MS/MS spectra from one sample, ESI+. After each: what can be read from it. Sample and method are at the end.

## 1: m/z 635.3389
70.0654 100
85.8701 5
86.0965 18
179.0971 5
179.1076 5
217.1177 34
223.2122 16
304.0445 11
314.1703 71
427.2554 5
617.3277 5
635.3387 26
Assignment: C30H47N6O9+; most likely C30H46N6O9 as [M+H]+. No structure assigned. Observed at 463 s.
Assigned peaks: 635.3387 = precursor; 617.3277 = C30H45N6O8+ (H2O lost); 314.1703 = C14H24N3O5+; 304.0445 = C14H10NO7+; 217.1177 = C9H17N2O4+; 86.0965 = C5H12N+; 70.0654 = C4H8N+
Candidates for C30H46N6O9 [M+H]+, with the chance of each: 0.12 CC(C)CC(NC(=O)C1CCCN1C(=O)C1CCC(=O)N1)C(=O)N1CCCC1C(=O)N1CCCC1C(=O)NC(C(=O)O)C(C)O (in silico); 0.88 something else

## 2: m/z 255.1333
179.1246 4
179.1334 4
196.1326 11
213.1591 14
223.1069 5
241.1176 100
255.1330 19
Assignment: C12H19N2O4+; most likely C12H18N2O4 as [M+H]+. No structure assigned. Observed at 463 s.
Assigned peaks: 255.1330 = precursor; 241.1176 = C11H17N2O4+ (CH2 lost); 223.1069 = C11H15N2O3+ (CH4O lost); 196.1326 = C11H18NO2+ (CHNO2 lost)

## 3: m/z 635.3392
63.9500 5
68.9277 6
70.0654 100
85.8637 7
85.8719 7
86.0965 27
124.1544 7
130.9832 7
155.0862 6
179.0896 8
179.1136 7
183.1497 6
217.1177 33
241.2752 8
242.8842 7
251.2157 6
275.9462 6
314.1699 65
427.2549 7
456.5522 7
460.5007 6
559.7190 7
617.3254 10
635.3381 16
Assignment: C30H47N6O9+; most likely C30H46N6O9 as [M+H]+. No structure assigned. Observed at 465 s.
Assigned peaks: 635.3381 = precursor; 427.2549 = C20H35N4O6+; 314.1699 = C14H24N3O5+; 217.1177 = C9H17N2O4+; 183.1497 = C10H19N2O+; 179.1136 = C5H15N4O3+; 86.0965 = C5H12N+; 70.0654 = C4H8N+
Candidates for C30H46N6O9 [M+H]+, with the chance of each: 0.12 CC(C)CC(NC(=O)C1CCCN1C(=O)C1CCC(=O)N1)C(=O)N1CCCC1C(=O)N1CCCC1C(=O)NC(C(=O)O)C(C)O (in silico); 0.88 something else

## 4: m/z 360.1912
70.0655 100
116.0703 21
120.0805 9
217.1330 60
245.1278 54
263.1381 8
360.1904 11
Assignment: Likely Pro-Phe-Pro, O=C(NC(Cc1ccccc1)C(=O)N1CCCC1C(=O)O)C1CCCN1 or a close isomer (C19H25N3O4, [M+H]+). Likely class: Polypeptides. Observed at 465 s.
Assigned peaks: 360.1904 = precursor; 263.1381 = C14H19N2O3+ (C5H7NO lost); 245.1278 = C14H17N2O2+; 217.1330 = C13H17N2O+; 120.0805 = C8H10N+; 116.0703 = C5H10NO2+; 70.0655 = C4H8N+
Candidates for C19H25N3O4 [M+H]+, with the chance of each: 0.75 Pro-Phe-Pro, O=C(NC(Cc1ccccc1)C(=O)N1CCCC1C(=O)O)C1CCCN1; 0.05 Phe-Pro-Pro, NC(Cc1ccccc1)C(=O)N1CCCC1C(=O)N1CCCC1C(=O)O; 0.20 something else

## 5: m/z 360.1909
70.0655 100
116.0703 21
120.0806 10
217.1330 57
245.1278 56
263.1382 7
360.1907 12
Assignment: Likely Pro-Phe-Pro, O=C(NC(Cc1ccccc1)C(=O)N1CCCC1C(=O)O)C1CCCN1 or a close isomer (C19H25N3O4, [M+H]+). Likely class: Polypeptides. Observed at 468 s.
Assigned peaks: 360.1907 = precursor; 263.1382 = C14H19N2O3+ (C5H7NO lost); 245.1278 = C14H17N2O2+; 217.1330 = C13H17N2O+; 120.0806 = C8H10N+; 116.0703 = C5H10NO2+; 70.0655 = C4H8N+
Candidates for C19H25N3O4 [M+H]+, with the chance of each: 0.75 Pro-Phe-Pro, O=C(NC(Cc1ccccc1)C(=O)N1CCCC1C(=O)O)C1CCCN1; 0.05 Phe-Pro-Pro, NC(Cc1ccccc1)C(=O)N1CCCC1C(=O)N1CCCC1C(=O)O; 0.20 something else

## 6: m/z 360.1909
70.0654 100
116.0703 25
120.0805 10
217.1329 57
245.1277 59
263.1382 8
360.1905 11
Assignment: Likely Pro-Phe-Pro, O=C(NC(Cc1ccccc1)C(=O)N1CCCC1C(=O)O)C1CCCN1 or a close isomer (C19H25N3O4, [M+H]+). Likely class: Polypeptides. Observed at 470 s.
Assigned peaks: 360.1905 = precursor; 263.1382 = C14H19N2O3+ (C5H7NO lost); 245.1277 = C14H17N2O2+; 217.1329 = C13H17N2O+; 120.0805 = C8H10N+; 116.0703 = C5H10NO2+; 70.0654 = C4H8N+
Candidates for C19H25N3O4 [M+H]+, with the chance of each: 0.75 Pro-Phe-Pro, O=C(NC(Cc1ccccc1)C(=O)N1CCCC1C(=O)O)C1CCCN1; 0.05 Phe-Pro-Pro, NC(Cc1ccccc1)C(=O)N1CCCC1C(=O)N1CCCC1C(=O)O; 0.20 something else

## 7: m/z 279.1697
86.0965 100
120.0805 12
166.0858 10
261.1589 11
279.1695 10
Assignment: Likely H-Ile-Phe, CCC(C)C(N)C(=O)NC(Cc1ccccc1)C(=O)O or a close isomer (C15H22N2O3, [M+H]+). Likely class: Carboxylic acids and derivatives. Observed at 471 s.
Assigned peaks: 279.1695 = precursor; 261.1589 = C15H21N2O2+ (H2O lost); 166.0858 = C9H12NO2+; 120.0805 = C8H10N+; 86.0965 = C5H12N+
Candidates for C15H22N2O3 [M+H]+, with the chance of each: 0.35 H-Ile-Phe, CCC(C)C(N)C(=O)NC(Cc1ccccc1)C(=O)O; 0.22 H-Leu-Phe-OH, CC(C)CC(N)C(=O)NC(Cc1ccccc1)C(=O)O; 0.43 something else

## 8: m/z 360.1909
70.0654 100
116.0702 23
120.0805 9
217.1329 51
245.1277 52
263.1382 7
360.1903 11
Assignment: Likely Pro-Phe-Pro, O=C(NC(Cc1ccccc1)C(=O)N1CCCC1C(=O)O)C1CCCN1 or a close isomer (C19H25N3O4, [M+H]+). Likely class: Polypeptides. Observed at 471 s.
Assigned peaks: 360.1903 = precursor; 263.1382 = C14H19N2O3+ (C5H7NO lost); 245.1277 = C14H17N2O2+; 217.1329 = C13H17N2O+; 120.0805 = C8H10N+; 116.0702 = C5H10NO2+; 70.0654 = C4H8N+
Candidates for C19H25N3O4 [M+H]+, with the chance of each: 0.75 Pro-Phe-Pro, O=C(NC(Cc1ccccc1)C(=O)N1CCCC1C(=O)O)C1CCCN1; 0.05 Phe-Pro-Pro, NC(Cc1ccccc1)C(=O)N1CCCC1C(=O)N1CCCC1C(=O)O; 0.20 something else

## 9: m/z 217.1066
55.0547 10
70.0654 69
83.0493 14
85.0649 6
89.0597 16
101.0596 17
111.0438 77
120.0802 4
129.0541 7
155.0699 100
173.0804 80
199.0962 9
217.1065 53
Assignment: Losses from the precursor: C6H10O5 to 55.0547. Small ions: 173.0804 C8H13O4+, 155.0699 C8H11O3+, 129.0541 C6H9O3+, 111.0438 C6H7O2+, 101.0596 C5H9O2+, 89.0597 C4H9O2+, 85.0649 C5H9O+, 83.0493 C5H7O+, 70.0654 C4H8N+. No formula scored well. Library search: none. Observed at 474 s.

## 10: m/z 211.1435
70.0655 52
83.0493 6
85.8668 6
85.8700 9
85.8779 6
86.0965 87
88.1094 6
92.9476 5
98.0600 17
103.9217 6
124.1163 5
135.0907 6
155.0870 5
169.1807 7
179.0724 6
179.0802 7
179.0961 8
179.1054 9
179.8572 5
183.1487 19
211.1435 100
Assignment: C11H19N2O2+; most likely C11H18N2O2 as [M+H]+. No structure assigned. Likely class: Carboxylic acids and derivatives. Observed at 475 s.
Assigned peaks: 211.1435 = precursor; 183.1487 = C10H19N2O+ (CO lost); 135.0907 = C8H11N2+ (C3H8O2 lost); 98.0600 = C5H8NO+; 86.0965 = C5H12N+; 83.0493 = C5H7O+; 70.0655 = C4H8N+
Candidates for C11H18N2O2 [M+H]+, with the chance of each: 0.19 Cyclo(proline-leucine), CC(C)CC1NC(=O)C2CCCN2C1=O; 0.81 something else

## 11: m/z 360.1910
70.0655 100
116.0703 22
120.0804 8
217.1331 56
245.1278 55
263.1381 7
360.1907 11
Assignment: Likely Pro-Phe-Pro, O=C(NC(Cc1ccccc1)C(=O)N1CCCC1C(=O)O)C1CCCN1 or a close isomer (C19H25N3O4, [M+H]+). Likely class: Polypeptides. Observed at 475 s.
Assigned peaks: 360.1907 = precursor; 263.1381 = C14H19N2O3+ (C5H7NO lost); 245.1278 = C14H17N2O2+; 217.1331 = C13H17N2O+; 120.0804 = C8H10N+; 116.0703 = C5H10NO2+; 70.0655 = C4H8N+
Candidates for C19H25N3O4 [M+H]+, with the chance of each: 0.75 Pro-Phe-Pro, O=C(NC(Cc1ccccc1)C(=O)N1CCCC1C(=O)O)C1CCCN1; 0.05 Phe-Pro-Pro, NC(Cc1ccccc1)C(=O)N1CCCC1C(=O)N1CCCC1C(=O)O; 0.20 something else

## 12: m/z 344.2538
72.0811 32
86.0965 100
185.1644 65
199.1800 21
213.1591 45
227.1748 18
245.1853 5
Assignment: [M+H]+ of C17H33N3O4; a weak lead is Val-Leu-Ile, CCC(C)C(NC(=O)C(CC(C)C)NC(=O)C(N)C(C)C)C(=O)O or something close to it. Likely class: Polypeptides. Observed at 476 s.
Assigned peaks: 245.1853 = C12H25N2O3+ (C5H9NO lost); 227.1748 = C12H23N2O2+; 213.1591 = C11H21N2O2+; 199.1800 = C11H23N2O+; 185.1644 = C10H21N2O+; 86.0965 = C5H12N+; 72.0811 = C4H10N+

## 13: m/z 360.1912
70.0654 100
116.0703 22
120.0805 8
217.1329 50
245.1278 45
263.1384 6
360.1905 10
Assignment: Likely Pro-Phe-Pro, O=C(NC(Cc1ccccc1)C(=O)N1CCCC1C(=O)O)C1CCCN1 or a close isomer (C19H25N3O4, [M+H]+). Likely class: Polypeptides. Observed at 478 s.
Assigned peaks: 360.1905 = precursor; 263.1384 = C14H19N2O3+ (C5H7NO lost); 245.1278 = C14H17N2O2+; 217.1329 = C13H17N2O+; 120.0805 = C8H10N+; 116.0703 = C5H10NO2+; 70.0654 = C4H8N+
Candidates for C19H25N3O4 [M+H]+, with the chance of each: 0.75 Pro-Phe-Pro, O=C(NC(Cc1ccccc1)C(=O)N1CCCC1C(=O)O)C1CCCN1; 0.05 Phe-Pro-Pro, NC(Cc1ccccc1)C(=O)N1CCCC1C(=O)N1CCCC1C(=O)O; 0.20 something else

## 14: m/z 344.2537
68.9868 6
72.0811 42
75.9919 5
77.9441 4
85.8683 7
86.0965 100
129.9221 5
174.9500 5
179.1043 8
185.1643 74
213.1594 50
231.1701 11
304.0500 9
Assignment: [M+H]+ of C17H33N3O4; a weak lead is Val-Leu-Ile, CCC(C)C(NC(=O)C(CC(C)C)NC(=O)C(N)C(C)C)C(=O)O or something close to it. Likely class: Polypeptides. Observed at 478 s.
Assigned peaks: 231.1701 = C11H23N2O3+; 213.1594 = C11H21N2O2+; 185.1643 = C10H21N2O+; 86.0965 = C5H12N+; 72.0811 = C4H10N+
Candidates for C17H33N3O4 [M+H]+, with the chance of each: 0.06 Val-Ile-Ile, CCC(C)C(NC(=O)C(NC(=O)C(N)C(C)C)C(C)CC)C(=O)O; 0.04 Val-Ile-Leu, CCC(C)C(NC(=O)C(N)C(C)C)C(=O)NC(CC(C)C)C(=O)O; 0.03 Val-Leu-Ile, CCC(C)C(NC(=O)C(CC(C)C)NC(=O)C(N)C(C)C)C(=O)O; 0.87 something else

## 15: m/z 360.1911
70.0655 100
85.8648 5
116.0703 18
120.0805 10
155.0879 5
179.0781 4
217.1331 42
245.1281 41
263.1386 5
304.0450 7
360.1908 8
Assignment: Likely Pro-Phe-Pro, O=C(NC(Cc1ccccc1)C(=O)N1CCCC1C(=O)O)C1CCCN1 or a close isomer (C19H25N3O4, [M+H]+). Likely class: Polypeptides. Observed at 479 s.
Assigned peaks: 360.1908 = precursor; 263.1386 = C14H19N2O3+ (C5H7NO lost); 245.1281 = C14H17N2O2+; 217.1331 = C13H17N2O+; 120.0805 = C8H10N+; 116.0703 = C5H10NO2+; 70.0655 = C4H8N+
Candidates for C19H25N3O4 [M+H]+, with the chance of each: 0.75 Pro-Phe-Pro, O=C(NC(Cc1ccccc1)C(=O)N1CCCC1C(=O)O)C1CCCN1; 0.05 Phe-Pro-Pro, NC(Cc1ccccc1)C(=O)N1CCCC1C(=O)N1CCCC1C(=O)O; 0.20 something else

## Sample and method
Study design: Untargeted comparative metabolomics of C. elegans wild type and hacl-1 alpha-oxidation mutants, including citronellic acid supplementation and cyclopropane-lipid-deficient bacterial diet. These runs are pooled samples used for MS/MS acquisition.
Sample: method: positive ionization, MS/MS, C18 HPLC-HRMS; run type: pooled QC
Study: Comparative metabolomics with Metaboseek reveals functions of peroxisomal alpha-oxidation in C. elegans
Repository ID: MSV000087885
